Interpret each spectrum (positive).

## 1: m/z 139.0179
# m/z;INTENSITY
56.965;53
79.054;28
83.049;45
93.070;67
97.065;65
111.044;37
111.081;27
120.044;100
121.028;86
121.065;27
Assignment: No annotation. Elutes at 6.0 min.

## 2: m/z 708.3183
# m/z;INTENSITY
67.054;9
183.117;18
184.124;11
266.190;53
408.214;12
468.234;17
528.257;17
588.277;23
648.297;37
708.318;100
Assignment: Precursor loses C2H4O2 to 648.297, C6H12O6 to 528.257. Low-mass fragments fit 67.054 C5H7+. Elutes at 6.0 min.

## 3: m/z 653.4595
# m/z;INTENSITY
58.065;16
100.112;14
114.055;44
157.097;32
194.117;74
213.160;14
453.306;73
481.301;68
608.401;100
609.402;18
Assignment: Tentative composition C33H61N6O7+. Elutes at 5.8 min.
Peak formulas, by exact mass: 608.401 = C31H54N5O7+ (C2H7N lost) | 481.301 = C24H41N4O6+ (C9H20N2O lost) | 453.306 = C23H41N4O5+ | 213.160 = C11H21N2O2+ | 194.117 = C11H16NO2+ | 157.097 = C7H13N2O2+ | 114.055 = C5H8NO2+ | 100.112 = C6H14N+ | 58.065 = C3H8N+

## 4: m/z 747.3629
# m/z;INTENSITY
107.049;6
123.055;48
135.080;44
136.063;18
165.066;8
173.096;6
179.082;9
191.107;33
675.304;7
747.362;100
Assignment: Low-mass fragments fit 135.080 C9H11O+, 123.055 C6H7N2O+, 107.049 C7H7O+. Candidate ion formulas, none certain: C45H51N2O8+ 0.19. Elutes at 5.9 min.

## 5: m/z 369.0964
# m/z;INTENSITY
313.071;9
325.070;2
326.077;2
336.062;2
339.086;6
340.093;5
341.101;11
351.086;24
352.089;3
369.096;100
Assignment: Ion C20H17O7+, likely [M+H]+ of C20H16O7; structure open. Likely class: Anthracenes. Elutes at 5.8 min.
Possible structures for C20H16O7 [M+H]+ (probability): COc1cc(O)c2c(c1)C(=O)c1cc(OC)c3c(c1C2=O)OC1OCCC31 7% | 6,8-O-Dimethylversicolorin B, COc1cc(OC)c2c(c1)C(=O)c1cc3c(c(O)c1C2=O)C1CCOC1O3 4% | Aversin, COc1cc(O)c2c(c1)C(=O)c1cc3c(c(OC)c1C2=O)C1CCOC1O3 3% | none of these 86%
Peak formulas, by exact mass: 369.096 = C20H17O7+ precursor | 351.086 = C20H15O6+ (H2O lost) | 341.101 = C19H17O6+ (CO lost) | 340.093 = C19H16O6+• | 339.086 = C19H15O6+ (CH2O lost) | 325.070 = C18H13O6+ (C2H4O lost) | 313.071 = C17H13O6+ (C3H4O lost)

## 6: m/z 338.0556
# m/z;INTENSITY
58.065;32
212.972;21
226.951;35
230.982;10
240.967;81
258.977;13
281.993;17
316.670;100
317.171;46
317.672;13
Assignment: Likely inorganic or metal-containing ion. A better scan would help confirm this. Elutes at 5.7 min.

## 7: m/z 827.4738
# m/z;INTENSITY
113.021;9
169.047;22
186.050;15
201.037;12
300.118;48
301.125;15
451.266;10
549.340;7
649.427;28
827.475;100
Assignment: Ion C41H72NaO15+, likely [M+Na]+ of C41H72O15; structure open. Likely class: Prenol lipids. Elutes at 6.2 min.
Possible structures for C41H72O15 [M+Na]+ (probability): CCC(C)CC(C)C=C(C)C(OC1OC(CO)C(O)C(O)C1O)C(C)C=C(C)C(O)C(C)C=C(C)C(O)C(C)C=C(C)C(=O)OC(C(O)CO)C(O)C(O)CO 4% | CCC(C)CC(C)C=C(C)C(OC1OC(CO)C(O)C(O)C1O)C(C)C=C(C)C(O)C(C)C=C(C)C(O)C(C)C=C(C)C(=O)OC(CO)C(O)C(O)C(O)CO 4% | CCC(C)CC(C)C=C(C)C(OC1OC(CO)C(O)C(O)C1O)C(C)C=C(C)C(O)C(C)C=C(C)C(O)C(C)C=C(C)C(=O)OCC(O)C(O)C(O)C(O)CO 4% | none of these 88%
Peak formulas, by exact mass: 827.475 = C41H72NaO15+ precursor | 649.427 = C35H62NaO9+ (C6H10O6 lost) | 451.266 = C23H40NaO7+ | 301.125 = C12H22NaO7+ | 201.037 = C6H10NaO6+ | 169.047 = C6H10NaO4+ | 113.021 = C3H6NaO3+

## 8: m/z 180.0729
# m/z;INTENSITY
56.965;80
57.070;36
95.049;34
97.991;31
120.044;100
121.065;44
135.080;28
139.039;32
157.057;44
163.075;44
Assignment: Low-mass fragments fit 57.070 C4H9+. Elutes at 6.3 min.

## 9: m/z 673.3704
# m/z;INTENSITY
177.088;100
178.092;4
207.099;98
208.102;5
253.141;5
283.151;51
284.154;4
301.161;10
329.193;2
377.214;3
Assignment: Candidate ion formulas, none certain: C39H54NaO8+ 0.33. Elutes at 5.7 min.

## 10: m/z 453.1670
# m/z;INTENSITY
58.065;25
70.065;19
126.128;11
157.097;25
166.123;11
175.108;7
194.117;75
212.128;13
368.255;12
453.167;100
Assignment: Low-mass fragments fit 166.123 C10H16NO+, 157.097 C7H13N2O2+, 126.128 C8H16N+, 70.065 C4H8N+, 58.065 C3H8N+. Often a marker: 70.065 (proline immonium); isomers are possible. Elutes at 6.0 min.

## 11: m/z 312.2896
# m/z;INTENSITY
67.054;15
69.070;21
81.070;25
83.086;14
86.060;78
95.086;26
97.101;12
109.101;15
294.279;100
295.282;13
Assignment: A weak lead: SPB 19:2;O2, C19H37NO2, [M+H]+. Elutes at 6.1 min.
Peak formulas, by exact mass: 294.279 = C19H36NO+ (H2O lost) | 109.101 = C8H13+ | 97.101 = C7H13+ | 95.086 = C7H11+ | 86.060 = C4H8NO+ | 83.086 = C6H11+ | 81.070 = C6H9+ | 69.070 = C5H9+ | 67.054 = C5H7+

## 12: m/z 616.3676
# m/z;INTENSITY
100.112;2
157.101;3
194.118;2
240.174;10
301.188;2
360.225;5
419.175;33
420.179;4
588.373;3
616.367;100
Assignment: Ion C30H51N5NaO7+, likely [M+Na]+ of C30H51N5O7; structure open. Elutes at 5.8 min.

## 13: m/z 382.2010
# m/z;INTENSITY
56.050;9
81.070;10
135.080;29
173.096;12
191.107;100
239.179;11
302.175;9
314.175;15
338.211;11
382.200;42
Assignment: Tentative composition C23H28NO4+. Elutes at 6.2 min.
Peak formulas, by exact mass: 382.200 = C23H28NO4+ precursor | 338.211 = C22H28NO2+ (CO2 lost) | 314.175 = C19H24NO3+ (C4H4O lost) | 302.175 = C18H24NO3+ (C5H4O lost) | 239.179 = C18H23+ (C5H5NO4 lost) | 191.107 = C12H15O2+ (C11H13NO2 lost) | 173.096 = C12H13O+ | 135.080 = C9H11O+ | 81.070 = C6H9+ | 56.050 = C3H6N+

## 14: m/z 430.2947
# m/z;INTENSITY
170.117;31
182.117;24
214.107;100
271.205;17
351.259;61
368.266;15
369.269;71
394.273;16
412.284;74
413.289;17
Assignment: Tentatively CCC(C)c1c(O)c(C(=O)C2C3C(C)CC(C)CC3C=CC2C2(C)OC2C)c(O)n1C (C26H39NO4, [M+H]+). A better scan would help confirm this. Elutes at 6.2 min.
Possible structures for C26H39NO4 [M+H]+ (probability): CCC(C)c1c(O)c(C(=O)C2C3C(C)CC(C)CC3C=CC2C2(C)OC2C)c(O)n1C 70% | C=C(C(C)O)C1C=CC2CC(C)CC(C)C2C1C(O)=C1C(=O)C(C(C)CC)N(C)C1=O 6% | CC1=CC2CC(C)CC(C)C2C(C(=O)C2=C(O)C(C(C)C)N(C)C2=O)C1C1(C)OC1C 5% | CC(C)CC1C(=O)C(=C(O)C2C3C(C)CC(C)CC3C=CC2C2(C)OC2C)C(=O)N1C 3% | none of these 16%
Peak formulas, by exact mass: 412.284 = C26H38NO3+ (H2O lost) | 394.273 = C26H36NO2+ (2 H2O lost) | 271.205 = C19H27O+ (C7H13NO3 lost) | 214.107 = C10H16NO4+ | 182.117 = C10H16NO2+ | 170.117 = C9H16NO2+

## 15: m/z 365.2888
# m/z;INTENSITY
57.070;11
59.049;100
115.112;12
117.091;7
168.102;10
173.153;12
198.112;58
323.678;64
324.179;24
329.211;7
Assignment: Low-mass fragments fit 173.153 C10H21O2+, 117.091 C6H13O2+, 115.112 C7H15O+, 59.049 C3H7O+, 57.070 C4H9+. Elutes at 5.8 min.

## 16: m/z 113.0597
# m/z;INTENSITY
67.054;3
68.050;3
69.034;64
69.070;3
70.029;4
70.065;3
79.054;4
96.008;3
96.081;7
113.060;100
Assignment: Tentatively (Hydroxyethyl)methacrylate, C=C(C)C(=O)OCCO (C6H10O3, [M+H-H2O]+). Elutes at 6.2 min.
Possible structures for C6H10O3 [M+H-H2O]+ (probability): (Hydroxyethyl)methacrylate, C=C(C)C(=O)OCCO 67% | none of these 33%
Peak formulas, by exact mass: 113.060 = C6H9O2+ precursor | 69.070 = C5H9+ (CO2 lost) | 69.034 = C4H5O+ (C2H4O lost) | 67.054 = C5H7+ (CH2O2 lost)

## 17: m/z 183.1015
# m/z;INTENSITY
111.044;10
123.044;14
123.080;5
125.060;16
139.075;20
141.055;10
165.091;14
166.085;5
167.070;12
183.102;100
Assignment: Ion C10H15O3+, likely [M+H]+ of C10H14O3; structure open. Elutes at 5.9 min.
Peak formulas, by exact mass: 183.102 = C10H15O3+ precursor | 167.070 = C9H11O3+ (CH4 lost) | 165.091 = C10H13O2+ (H2O lost) | 141.055 = C7H9O3+ (C3H6 lost) | 139.075 = C8H11O2+ (C2H4O lost) | 125.060 = C7H9O2+ (C3H6O lost) | 123.080 = C8H11O+ (C2H4O2 lost) | 123.044 = C7H7O2+ (C3H8O lost) | 111.044 = C6H7O2+ (C4H8O lost)

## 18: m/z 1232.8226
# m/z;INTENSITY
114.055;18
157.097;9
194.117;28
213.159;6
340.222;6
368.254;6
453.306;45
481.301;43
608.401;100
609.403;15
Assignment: Ion C62H110N11O14+, likely [2M+NH4]+ of C31H53N5O7; structure open. Likely class: Peptidomimetics. This ion alone may not settle the call. Elutes at 5.8 min.
Peak formulas, by exact mass: 368.254 = C19H34N3O4+ | 340.222 = C17H30N3O4+ | 213.159 = C11H21N2O2+ | 194.117 = C11H16NO2+ | 157.097 = C7H13N2O2+ | 114.055 = C5H8NO2+

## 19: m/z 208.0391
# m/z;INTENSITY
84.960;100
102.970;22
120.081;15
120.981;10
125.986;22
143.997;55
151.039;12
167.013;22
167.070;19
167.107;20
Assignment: Likely inorganic or metal-containing ion. A better scan would help confirm this. Elutes at 5.8 min.

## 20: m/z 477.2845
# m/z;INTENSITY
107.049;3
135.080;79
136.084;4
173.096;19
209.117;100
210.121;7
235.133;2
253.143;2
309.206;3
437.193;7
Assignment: [M+H]+ of C27H40O7, probably CCCCOCCOCC(O)COc1ccc(C(C)(C)c2ccc(OCC(O)CO)cc2)cc1. Likely class: Benzene and substituted derivatives. Elutes at 5.7 min.
Possible structures for C27H40O7 [M+H]+ (probability): CCCCOCCOCC(O)COc1ccc(C(C)(C)c2ccc(OCC(O)CO)cc2)cc1 74% | none of these 26%
Peak formulas, by exact mass: 209.117 = C12H17O3+ (*C(C)(C)c1ccc(OCC(O)CO)cc1) | 173.096 = C12H13O+ | 135.080 = C9H11O+

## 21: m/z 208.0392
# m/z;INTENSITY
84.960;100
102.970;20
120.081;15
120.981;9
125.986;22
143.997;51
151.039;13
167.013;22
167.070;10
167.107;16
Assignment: Likely calcium adduct ion: CaC7H10N3O2+. A better scan would help confirm this. Elutes at 6.2 min.

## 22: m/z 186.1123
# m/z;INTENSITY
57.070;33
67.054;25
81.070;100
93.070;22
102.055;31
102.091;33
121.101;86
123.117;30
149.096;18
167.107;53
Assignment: Ion C9H16NO3+, likely [M+H]+ of C9H15NO3; structure open. A better scan would help confirm this. Elutes at 5.9 min.
Possible structures for C9H15NO3 [M+H]+ (probability): CC(=O)CC(=O)NC(=O)CC(C)C (in silico) 6% | 2-methyl-N-(3-oxobutanoyl)butanamide, CCC(C)C(=O)NC(=O)CC(C)=O 5% | N-(3-oxobutanoyl)pentanamide, CCCCC(=O)NC(=O)CC(C)=O 4% | none of these 85%
Peak formulas, by exact mass: 102.091 = C5H12NO+ (C4H4O2 lost) | 102.055 = C4H8NO2+ (C5H8O lost) | 93.070 = C7H9+ (C2H7NO3 lost) | 81.070 = C6H9+ (C3H7NO3 lost) | 67.054 = C5H7+ (C4H9NO3 lost) | 57.070 = C4H9+ (C5H7NO3 lost)

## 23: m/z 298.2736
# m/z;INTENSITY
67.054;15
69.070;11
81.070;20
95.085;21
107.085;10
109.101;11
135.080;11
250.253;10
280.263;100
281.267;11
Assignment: Ion C18H36NO2+, likely [M+H]+ of C18H35NO2; structure open. Elutes at 5.8 min.
Peak formulas, by exact mass: 280.263 = C18H34NO+ (H2O lost) | 250.253 = C17H32N+ (CH4O2 lost) | 135.080 = C9H11O+ (C9H25NO lost) | 109.101 = C8H13+ (C10H23NO2 lost) | 107.085 = C8H11+ (C10H25NO2 lost) | 95.085 = C7H11+ | 81.070 = C6H9+ | 69.070 = C5H9+ | 67.054 = C5H7+

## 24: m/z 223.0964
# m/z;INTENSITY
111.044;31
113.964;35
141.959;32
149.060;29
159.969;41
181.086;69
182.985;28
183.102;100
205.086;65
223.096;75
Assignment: Ion C12H15O4+, likely [M+H]+ of C12H14O4; structure open. Elutes at 6.2 min.
Peak formulas, by exact mass: 223.096 = C12H15O4+ precursor | 205.086 = C12H13O3+ (H2O lost) | 181.086 = C10H13O3+ (C2H2O lost) | 149.060 = C9H9O2+ (C3H6O2 lost) | 111.044 = C6H7O2+ (C6H8O2 lost)

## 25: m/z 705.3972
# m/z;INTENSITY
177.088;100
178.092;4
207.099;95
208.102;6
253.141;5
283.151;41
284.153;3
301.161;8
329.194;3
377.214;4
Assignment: Candidate ion formulas, none certain: C40H58NaO9+ 0.46. Elutes at 5.8 min.

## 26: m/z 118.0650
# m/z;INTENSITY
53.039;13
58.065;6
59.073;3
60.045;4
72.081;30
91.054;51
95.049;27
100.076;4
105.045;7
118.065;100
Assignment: Tentative composition C8H8N+. Elutes at 6.0 min.

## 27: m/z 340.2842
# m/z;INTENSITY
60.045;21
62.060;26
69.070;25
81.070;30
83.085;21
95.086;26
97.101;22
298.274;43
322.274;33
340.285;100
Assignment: A weak lead: NAE 18:2;O, C20H37NO3, [M+H]+. Elutes at 6.1 min.
Peak formulas, by exact mass: 340.285 = C20H38NO3+ precursor | 322.274 = C20H36NO2+ (H2O lost) | 298.274 = C18H36NO2+ (C2H2O lost) | 97.101 = C7H13+ | 95.086 = C7H11+ | 83.085 = C6H11+ | 81.070 = C6H9+ | 69.070 = C5H9+ | 62.060 = C2H8NO+ | 60.045 = C2H6NO+

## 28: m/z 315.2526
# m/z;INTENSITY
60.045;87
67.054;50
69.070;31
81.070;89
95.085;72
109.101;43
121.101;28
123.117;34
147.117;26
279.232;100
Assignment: A weak lead: FA 18:1;O2, C18H34O4, [M+H]+. Elutes at 5.8 min.
Peak formulas, by exact mass: 279.232 = C18H31O2+ (2 H2O lost) | 147.117 = C11H15+ (C7H20O4 lost) | 123.117 = C9H15+ (C9H20O4 lost) | 121.101 = C9H13+ (C9H22O4 lost) | 109.101 = C8H13+ | 95.085 = C7H11+ | 81.070 = C6H9+ | 69.070 = C5H9+ | 67.054 = C5H7+

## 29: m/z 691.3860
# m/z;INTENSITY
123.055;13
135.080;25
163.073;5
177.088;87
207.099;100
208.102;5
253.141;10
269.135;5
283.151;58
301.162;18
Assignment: Candidate ion formulas, none certain: C30H55N6O12+ 0.76. Top candidate: [M+H]+ of C30H54N6O12. Assuming C30H55N6O12+: assigned ions: 301.162 C11H21N6O4+, 283.151 C11H19N6O3+, 269.135 C10H17N6O3+, 253.141 C10H17N6O2+, 207.099 C8H11N6O+, 177.088 C7H9N6+, 163.073 C6H7N6+, 135.080 C9H11O+, 123.055 C6H7N2O+. Elutes at 5.7 min.

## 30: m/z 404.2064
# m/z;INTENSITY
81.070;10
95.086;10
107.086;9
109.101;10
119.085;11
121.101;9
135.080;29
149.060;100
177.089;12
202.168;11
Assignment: Ion C22H30NO6+, likely [M+NH4]+ of C22H26O6; structure open. Elutes at 6.0 min.
Peak formulas, by exact mass: 149.060 = C9H9O2+ | 135.080 = C9H11O+ | 121.101 = C9H13+ | 119.085 = C9H11+ | 109.101 = C8H13+ | 107.086 = C8H11+ | 95.086 = C7H11+ | 81.070 = C6H9+

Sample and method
Mass spectrometer: Q Exactive
Study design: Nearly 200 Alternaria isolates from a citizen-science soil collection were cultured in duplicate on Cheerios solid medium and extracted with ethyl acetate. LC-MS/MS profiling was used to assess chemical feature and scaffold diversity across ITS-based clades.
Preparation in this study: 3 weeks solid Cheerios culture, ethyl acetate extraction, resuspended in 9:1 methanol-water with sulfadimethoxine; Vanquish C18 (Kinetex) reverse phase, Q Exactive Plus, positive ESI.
Time: 3 weeks
Material: fungal culture extract
Run type: medium control
Method: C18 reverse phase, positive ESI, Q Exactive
Extract: ethyl acetate
Dataset: Chemical and Genetic Fungal Diversity
Keywords: LCMS, ALTERNARIA
Accession: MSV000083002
